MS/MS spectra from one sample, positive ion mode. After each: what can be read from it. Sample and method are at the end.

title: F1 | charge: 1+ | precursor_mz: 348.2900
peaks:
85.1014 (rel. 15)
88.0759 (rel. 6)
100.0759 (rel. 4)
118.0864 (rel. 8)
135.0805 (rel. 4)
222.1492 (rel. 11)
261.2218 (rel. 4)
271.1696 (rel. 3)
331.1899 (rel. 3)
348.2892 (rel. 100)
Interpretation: Tentative composition C22H38NO2+. Eluted at 555 s.

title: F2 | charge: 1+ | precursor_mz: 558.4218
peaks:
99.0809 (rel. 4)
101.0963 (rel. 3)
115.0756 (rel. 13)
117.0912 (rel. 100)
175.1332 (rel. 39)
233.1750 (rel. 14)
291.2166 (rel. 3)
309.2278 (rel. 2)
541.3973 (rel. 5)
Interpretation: [M+NH4]+ of C27H56O10; best candidate, uncertain: PPG (9), CC(O)COC(C)COC(C)COC(C)COC(C)COC(C)COC(C)COC(C)COC(C)CO. Likely class: Organooxygen compounds. Eluted at 514 s.
Possible structures for C27H56O10 [M+NH4]+ (probability): 0.67 PPG (9), CC(O)COC(C)COC(C)COC(C)COC(C)COC(C)COC(C)COC(C)COC(C)CO; 0.33 not listed

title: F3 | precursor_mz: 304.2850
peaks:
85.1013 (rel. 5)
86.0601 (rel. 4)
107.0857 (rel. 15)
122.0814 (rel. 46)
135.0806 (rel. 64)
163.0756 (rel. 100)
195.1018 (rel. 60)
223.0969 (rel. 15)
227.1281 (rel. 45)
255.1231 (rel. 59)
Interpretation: Ion C17H38NO3+, likely [M+H]+ of C17H37NO3; structure open. Eluted at 542 s.

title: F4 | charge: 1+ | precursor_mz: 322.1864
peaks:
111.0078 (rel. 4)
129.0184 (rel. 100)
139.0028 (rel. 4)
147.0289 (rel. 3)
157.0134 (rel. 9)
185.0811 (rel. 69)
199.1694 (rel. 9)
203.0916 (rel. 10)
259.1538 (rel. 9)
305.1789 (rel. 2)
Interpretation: [M+NH4]+ of C14H24O7; a weak lead is 1,3-Dibutyl citrate, CCCCOC(=O)CC(O)(CC(=O)OCCCC)C(=O)O or something close to it. Likely class: Carboxylic acids and derivatives. Eluted at 524 s.
Possible structures for C14H24O7 [M+NH4]+ (probability): 0.28 1,3-Dibutyl citrate, CCCCOC(=O)CC(O)(CC(=O)OCCCC)C(=O)O; 0.09 5-butoxy-3-butoxycarbonyl-3-hydroxy-5-oxopentanoic acid, CCCCOC(=O)CC(O)(CC(=O)O)C(=O)OCCCC; 0.63 not listed

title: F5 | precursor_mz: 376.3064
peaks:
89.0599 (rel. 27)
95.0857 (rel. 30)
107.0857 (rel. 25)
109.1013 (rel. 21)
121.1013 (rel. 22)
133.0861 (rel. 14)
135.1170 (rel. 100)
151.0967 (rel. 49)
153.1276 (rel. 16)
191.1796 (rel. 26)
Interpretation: Small ions: 151.0967 C6H15O4+, 135.1170 C10H15+, 107.0857 C8H11+, 95.0857 C7H11+, 89.0599 C4H9O2+. Formula candidates: C20H42NO5+, score 0.79. Eluted at 587 s.

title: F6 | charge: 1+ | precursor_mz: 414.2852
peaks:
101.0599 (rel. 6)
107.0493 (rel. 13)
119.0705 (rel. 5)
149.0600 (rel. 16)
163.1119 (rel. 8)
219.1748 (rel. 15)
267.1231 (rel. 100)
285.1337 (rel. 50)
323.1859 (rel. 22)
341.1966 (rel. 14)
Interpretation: Ion formula C22H40NO6+; adduct and structure open. Some main peaks are unassigned, so the spectrum may be mixed. Eluted at 567 s.

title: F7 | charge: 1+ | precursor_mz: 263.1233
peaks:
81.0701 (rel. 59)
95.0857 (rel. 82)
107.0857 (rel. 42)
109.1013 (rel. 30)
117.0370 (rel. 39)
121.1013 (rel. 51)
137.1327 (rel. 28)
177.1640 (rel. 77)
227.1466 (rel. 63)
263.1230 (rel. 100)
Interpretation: Losses from the precursor: HCl to 227.1466. Tentative composition C13H24ClOS+. Eluted at 534 s.

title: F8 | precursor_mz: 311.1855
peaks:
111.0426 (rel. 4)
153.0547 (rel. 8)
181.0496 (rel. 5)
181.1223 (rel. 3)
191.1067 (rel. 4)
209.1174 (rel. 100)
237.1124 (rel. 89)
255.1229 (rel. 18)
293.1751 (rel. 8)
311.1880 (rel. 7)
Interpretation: Losses from the precursor: C4H8 to 255.1229. Ion C17H27O5+, likely [M+H]+ of C17H26O5; structure open. Eluted at 563 s.

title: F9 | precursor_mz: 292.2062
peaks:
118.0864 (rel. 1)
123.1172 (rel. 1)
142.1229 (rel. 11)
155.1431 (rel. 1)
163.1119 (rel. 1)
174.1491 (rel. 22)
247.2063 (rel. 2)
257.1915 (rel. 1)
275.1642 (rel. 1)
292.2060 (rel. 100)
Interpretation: Tentative composition C21H26N+. This spectrum alone may not be enough to confirm it. Eluted at 524 s.

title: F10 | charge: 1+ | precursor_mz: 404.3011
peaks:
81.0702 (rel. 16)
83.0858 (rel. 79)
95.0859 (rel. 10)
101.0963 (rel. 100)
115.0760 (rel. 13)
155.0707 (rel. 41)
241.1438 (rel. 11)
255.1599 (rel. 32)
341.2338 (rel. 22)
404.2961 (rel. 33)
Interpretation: Tentative composition C21H42NO6+. Eluted at 530 s.

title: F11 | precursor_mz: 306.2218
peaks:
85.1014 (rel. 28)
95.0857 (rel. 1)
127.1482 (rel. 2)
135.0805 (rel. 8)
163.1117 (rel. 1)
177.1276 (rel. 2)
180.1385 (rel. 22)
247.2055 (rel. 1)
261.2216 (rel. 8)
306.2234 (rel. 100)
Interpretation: Small ions: 127.1482 C9H19+, 85.1014 C6H13+. Eluted at 553 s.

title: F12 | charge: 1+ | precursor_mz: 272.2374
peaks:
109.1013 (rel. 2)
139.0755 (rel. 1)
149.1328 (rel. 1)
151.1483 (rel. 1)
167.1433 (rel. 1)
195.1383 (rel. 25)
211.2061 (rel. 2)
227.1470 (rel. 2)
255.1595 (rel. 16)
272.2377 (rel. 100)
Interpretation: Small ions: 151.1483 C11H19+, 149.1328 C11H17+, 109.1013 C8H13+. Eluted at 517 s.

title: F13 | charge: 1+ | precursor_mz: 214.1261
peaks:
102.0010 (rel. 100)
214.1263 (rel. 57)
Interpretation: Ion C11H20NOS+, likely [M+H]+ of C11H19NOS; structure open. This scan alone may not settle the call. Eluted at 570 s.
Possible structures for C11H19NOS [M+H]+ (probability): 0.20 Octhilinone, CCCCCCCCn1sccc1=O; 0.80 not listed

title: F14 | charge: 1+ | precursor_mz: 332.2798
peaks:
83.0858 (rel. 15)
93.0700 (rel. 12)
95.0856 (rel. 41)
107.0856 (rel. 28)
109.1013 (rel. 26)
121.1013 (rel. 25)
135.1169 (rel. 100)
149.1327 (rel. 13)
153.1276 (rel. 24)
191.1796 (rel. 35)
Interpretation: Ion C18H38NO4+, likely [M+NH4]+ of C18H34O4; structure open. Eluted at 584 s.
Possible structures for C18H34O4 [M+NH4]+ (probability): 0.29 CC(C)CC(C)(C#CC(C)(CC(C)C)OCCO)OCCO; 0.71 not listed

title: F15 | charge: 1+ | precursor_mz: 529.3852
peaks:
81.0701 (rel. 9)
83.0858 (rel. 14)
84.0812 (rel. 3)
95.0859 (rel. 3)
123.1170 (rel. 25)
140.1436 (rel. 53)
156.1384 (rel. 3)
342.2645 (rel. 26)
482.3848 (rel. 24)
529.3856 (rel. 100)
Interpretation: Tentative composition C28H53N2O7+. Eluted at 509 s.

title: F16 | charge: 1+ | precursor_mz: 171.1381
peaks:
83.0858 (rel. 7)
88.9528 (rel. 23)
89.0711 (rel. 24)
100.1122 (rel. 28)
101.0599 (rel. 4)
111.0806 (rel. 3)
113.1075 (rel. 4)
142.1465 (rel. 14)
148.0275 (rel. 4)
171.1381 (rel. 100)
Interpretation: Ion C10H19O2+, likely [M+H]+ of C10H18O2; structure open. Eluted at 530 s.

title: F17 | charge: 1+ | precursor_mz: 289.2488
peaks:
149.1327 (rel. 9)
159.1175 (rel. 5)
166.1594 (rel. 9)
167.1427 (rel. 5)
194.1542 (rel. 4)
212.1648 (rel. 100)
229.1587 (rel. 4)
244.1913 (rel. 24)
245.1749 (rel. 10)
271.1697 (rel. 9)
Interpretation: Losses from the precursor: C2H7N to 244.1913. Tentative composition C15H33N2O3+. Eluted at 504 s.

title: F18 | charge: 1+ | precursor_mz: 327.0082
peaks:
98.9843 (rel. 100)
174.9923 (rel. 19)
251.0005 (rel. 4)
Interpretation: Tentative composition C9H19Cl3O4P+. Eluted at 566 s.
Possible structures for C9H18Cl3O4P [M+H]+ (probability): 0.39 Tris(2-chloropropyl) phosphate, CC(Cl)COP(=O)(OCC(C)Cl)OCC(C)Cl; 0.17 Tris(1-chloro-2-propyl)phosphate, CC(CCl)OP(=O)(OC(C)CCl)OC(C)CCl; 0.06 bis(1-chloropropan-2-yl) 2-chloropropyl phosphate, CC(Cl)COP(=O)(OC(C)CCl)OC(C)CCl; 0.04 1-chloropropan-2-yl bis(2-chloropropyl) phosphate, CC(Cl)COP(=O)(OCC(C)Cl)OC(C)CCl; 0.04 Tris(3-chloropropyl) phosphate, O=P(OCCCCl)(OCCCCl)OCCCCl; 0.30 not listed

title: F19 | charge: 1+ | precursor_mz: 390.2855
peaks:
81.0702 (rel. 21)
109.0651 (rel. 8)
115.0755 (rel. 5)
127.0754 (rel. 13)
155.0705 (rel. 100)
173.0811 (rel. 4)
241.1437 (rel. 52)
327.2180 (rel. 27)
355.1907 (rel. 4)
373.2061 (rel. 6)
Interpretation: Tentative composition C20H40NO6+. Eluted at 520 s.

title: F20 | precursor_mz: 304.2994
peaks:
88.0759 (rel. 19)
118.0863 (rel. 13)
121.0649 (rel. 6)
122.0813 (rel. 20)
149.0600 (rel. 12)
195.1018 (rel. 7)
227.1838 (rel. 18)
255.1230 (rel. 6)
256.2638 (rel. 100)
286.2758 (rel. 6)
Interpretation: Tentative composition C21H38N+. This scan alone may not settle the call. Eluted at 553 s.

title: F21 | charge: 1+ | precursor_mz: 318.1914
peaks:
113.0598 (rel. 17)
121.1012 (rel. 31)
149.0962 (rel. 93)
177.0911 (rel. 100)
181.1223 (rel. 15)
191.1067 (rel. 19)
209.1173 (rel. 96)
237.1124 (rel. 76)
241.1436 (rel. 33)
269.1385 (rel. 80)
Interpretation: Ion C15H28NO6+, likely [M+NH4]+ of C15H24O6; structure open. Eluted at 572 s.

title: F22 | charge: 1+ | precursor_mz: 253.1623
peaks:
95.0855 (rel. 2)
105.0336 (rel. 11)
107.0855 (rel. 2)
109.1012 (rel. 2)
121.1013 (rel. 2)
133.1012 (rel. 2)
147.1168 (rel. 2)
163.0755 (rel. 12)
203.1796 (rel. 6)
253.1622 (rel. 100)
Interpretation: Small ions: 147.1168 C11H15+, 121.1013 C9H13+, 109.1012 C8H13+, 107.0855 C8H11+, 95.0855 C7H11+. Eluted at 560 s.

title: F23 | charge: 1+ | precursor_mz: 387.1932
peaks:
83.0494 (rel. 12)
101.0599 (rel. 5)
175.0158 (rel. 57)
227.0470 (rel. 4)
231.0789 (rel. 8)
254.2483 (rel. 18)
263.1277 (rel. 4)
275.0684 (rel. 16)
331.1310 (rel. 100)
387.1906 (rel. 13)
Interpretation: Losses from the precursor: C4H8 to 331.1310. Ion C21H27N2O5+, likely [M+H]+ of C21H26N2O5; structure open. Eluted at 581 s.

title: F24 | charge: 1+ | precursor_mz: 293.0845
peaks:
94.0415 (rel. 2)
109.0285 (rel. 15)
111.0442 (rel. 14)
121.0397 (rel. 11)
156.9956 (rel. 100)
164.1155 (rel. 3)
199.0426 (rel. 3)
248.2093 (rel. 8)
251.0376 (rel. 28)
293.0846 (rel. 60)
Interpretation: Losses from the precursor: C3H6 to 251.0376. [M+H]+ of C15H16O4S; best candidate, uncertain: 4-((4-Isopropoxyphenyl)sulfonyl)phenol, CC(C)Oc1ccc(S(=O)(=O)c2ccc(O)cc2)cc1. Eluted at 540 s.
Possible structures for C15H16O4S [M+H]+ (probability): 0.53 4-((4-Isopropoxyphenyl)sulfonyl)phenol, CC(C)Oc1ccc(S(=O)(=O)c2ccc(O)cc2)cc1; 0.47 not listed

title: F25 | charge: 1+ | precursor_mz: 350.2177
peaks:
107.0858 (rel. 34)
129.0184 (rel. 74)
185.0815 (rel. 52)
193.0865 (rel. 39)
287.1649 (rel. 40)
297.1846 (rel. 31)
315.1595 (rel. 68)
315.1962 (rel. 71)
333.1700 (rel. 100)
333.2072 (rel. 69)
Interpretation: Ion formula C16H32NO7+; adduct and structure open. This scan alone may not settle the call. Eluted at 524 s.

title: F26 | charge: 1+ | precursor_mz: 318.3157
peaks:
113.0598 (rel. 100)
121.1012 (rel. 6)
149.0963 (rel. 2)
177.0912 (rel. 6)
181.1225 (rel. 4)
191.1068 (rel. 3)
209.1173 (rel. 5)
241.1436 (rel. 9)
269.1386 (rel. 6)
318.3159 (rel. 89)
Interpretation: Small ions: 121.1012 C9H13+, 113.0598 C6H9O2+. Eluted at 569 s.

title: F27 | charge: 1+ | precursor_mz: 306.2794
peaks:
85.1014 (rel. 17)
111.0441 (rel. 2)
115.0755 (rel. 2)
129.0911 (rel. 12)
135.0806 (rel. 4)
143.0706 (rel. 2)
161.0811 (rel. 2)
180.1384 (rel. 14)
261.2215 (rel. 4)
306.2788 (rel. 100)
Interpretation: Losses from the precursor: C2H7N to 261.2215. Ion C20H36NO+, likely [M+H]+ of C20H35NO; structure open. Eluted at 546 s.

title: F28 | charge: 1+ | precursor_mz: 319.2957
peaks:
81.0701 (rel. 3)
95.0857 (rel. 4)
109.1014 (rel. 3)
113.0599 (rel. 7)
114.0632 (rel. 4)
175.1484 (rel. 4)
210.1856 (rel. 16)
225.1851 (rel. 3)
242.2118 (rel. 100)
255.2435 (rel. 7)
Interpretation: Tentative composition C17H39N2O3+. This ion alone may not settle the call. Eluted at 566 s.

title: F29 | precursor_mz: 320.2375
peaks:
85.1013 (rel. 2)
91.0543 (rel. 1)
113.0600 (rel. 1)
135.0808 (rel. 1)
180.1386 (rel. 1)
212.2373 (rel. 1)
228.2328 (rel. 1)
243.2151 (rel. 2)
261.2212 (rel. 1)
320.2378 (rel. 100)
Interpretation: Small ions: 113.0600 C6H9O2+, 91.0543 C7H7+, 85.1013 C6H13+. Eluted at 568 s.

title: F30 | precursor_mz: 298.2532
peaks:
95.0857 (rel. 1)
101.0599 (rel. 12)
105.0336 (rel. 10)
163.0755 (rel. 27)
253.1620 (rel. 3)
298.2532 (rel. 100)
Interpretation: Tentative composition C21H32N+. Possibly formed in the source. Eluted at 577 s.

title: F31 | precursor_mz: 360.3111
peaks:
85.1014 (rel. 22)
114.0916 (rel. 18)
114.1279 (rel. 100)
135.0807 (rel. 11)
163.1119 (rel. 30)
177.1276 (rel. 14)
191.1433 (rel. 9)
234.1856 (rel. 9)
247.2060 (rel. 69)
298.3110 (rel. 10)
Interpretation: Tentative composition C20H42NO4+. This scan alone may not settle the call. Eluted at 585 s.

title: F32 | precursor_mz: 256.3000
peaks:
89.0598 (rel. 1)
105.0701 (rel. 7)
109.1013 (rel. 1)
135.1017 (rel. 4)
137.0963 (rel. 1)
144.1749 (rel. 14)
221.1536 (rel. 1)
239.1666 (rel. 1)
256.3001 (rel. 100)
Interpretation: Ion formula C17H38N+; adduct and structure open. Eluted at 551 s.

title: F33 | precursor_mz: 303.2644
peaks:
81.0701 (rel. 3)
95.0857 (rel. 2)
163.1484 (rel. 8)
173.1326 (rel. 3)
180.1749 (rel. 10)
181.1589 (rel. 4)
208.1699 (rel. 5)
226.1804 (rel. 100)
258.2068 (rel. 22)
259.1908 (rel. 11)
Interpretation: Losses from the precursor: C2H7N to 258.2068. Tentative composition C16H35N2O3+. Eluted at 552 s.

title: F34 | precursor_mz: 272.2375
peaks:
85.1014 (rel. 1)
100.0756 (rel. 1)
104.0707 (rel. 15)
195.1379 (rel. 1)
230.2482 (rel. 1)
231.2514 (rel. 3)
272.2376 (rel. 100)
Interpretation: Small ions: 85.1014 C6H13+. Eluted at 548 s.

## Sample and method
Source given for the study: environmental samples
MS platform: Q Exactive
Study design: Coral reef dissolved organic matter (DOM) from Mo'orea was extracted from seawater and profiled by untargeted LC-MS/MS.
Setting: coral reef, Mo'orea
Material: seawater DOM (PPL extract)
Method: Q Exactive LC-MS/MS, PPL extract
Data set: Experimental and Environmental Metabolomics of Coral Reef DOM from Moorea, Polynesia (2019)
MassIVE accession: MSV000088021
